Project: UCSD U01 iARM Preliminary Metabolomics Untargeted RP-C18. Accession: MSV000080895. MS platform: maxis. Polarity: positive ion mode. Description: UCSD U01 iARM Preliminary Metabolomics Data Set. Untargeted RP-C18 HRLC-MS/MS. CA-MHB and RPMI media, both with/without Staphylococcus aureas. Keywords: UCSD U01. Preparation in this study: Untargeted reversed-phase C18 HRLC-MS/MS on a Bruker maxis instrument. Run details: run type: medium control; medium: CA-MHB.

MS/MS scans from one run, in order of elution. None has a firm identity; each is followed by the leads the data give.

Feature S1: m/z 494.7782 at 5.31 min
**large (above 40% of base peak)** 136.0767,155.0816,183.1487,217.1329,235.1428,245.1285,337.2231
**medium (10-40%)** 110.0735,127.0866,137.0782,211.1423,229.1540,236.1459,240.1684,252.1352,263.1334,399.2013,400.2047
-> No confident formula. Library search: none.

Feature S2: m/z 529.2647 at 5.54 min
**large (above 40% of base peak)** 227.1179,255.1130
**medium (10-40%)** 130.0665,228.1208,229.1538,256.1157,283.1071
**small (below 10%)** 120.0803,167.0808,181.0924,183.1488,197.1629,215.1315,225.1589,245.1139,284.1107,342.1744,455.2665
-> Best ion formula, uncertain: C27H37N4O7+. Another ion of the same compound would help confirm this.
Fragment ions: 455.2665 = C25H35N4O4+ loss of C2H2O3; 255.1130 = C15H15N2O2+; 229.1538 = C11H21N2O3+; 227.1179 = C14H15N2O+; 130.0665 = C9H8N+

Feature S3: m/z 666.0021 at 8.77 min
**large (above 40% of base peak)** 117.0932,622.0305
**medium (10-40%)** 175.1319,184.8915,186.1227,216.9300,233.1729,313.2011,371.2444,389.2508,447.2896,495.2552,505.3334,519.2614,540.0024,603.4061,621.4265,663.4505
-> Small ions: 117.0932 C6H13O2+. No confident formula. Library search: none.

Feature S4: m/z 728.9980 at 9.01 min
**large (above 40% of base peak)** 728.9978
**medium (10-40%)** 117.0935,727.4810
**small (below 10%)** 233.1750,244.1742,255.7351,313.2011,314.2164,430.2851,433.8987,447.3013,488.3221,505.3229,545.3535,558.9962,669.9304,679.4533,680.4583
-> Neutral losses: C3H9N to 669.9304. No confident formula. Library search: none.

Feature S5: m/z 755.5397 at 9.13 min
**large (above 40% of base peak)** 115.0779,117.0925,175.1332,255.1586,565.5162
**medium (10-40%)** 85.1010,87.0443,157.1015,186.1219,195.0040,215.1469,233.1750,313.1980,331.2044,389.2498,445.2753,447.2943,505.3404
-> Small ions: 87.0443 C4H7O2+, 85.1010 C6H13+. No confident formula. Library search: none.

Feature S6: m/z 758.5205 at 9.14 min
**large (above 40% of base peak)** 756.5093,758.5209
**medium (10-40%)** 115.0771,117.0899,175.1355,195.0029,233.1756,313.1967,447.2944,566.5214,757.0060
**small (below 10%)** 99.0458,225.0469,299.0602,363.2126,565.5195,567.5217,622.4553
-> Candidate ion formulas, none certain: C44H72NO9+ (score 0.27, explains 84%). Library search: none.

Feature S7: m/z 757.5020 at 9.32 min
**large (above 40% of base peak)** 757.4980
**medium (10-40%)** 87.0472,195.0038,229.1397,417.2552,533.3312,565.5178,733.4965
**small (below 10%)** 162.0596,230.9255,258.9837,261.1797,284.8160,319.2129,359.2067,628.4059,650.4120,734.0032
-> Best ion formula, uncertain: C39H75NaO10P+.
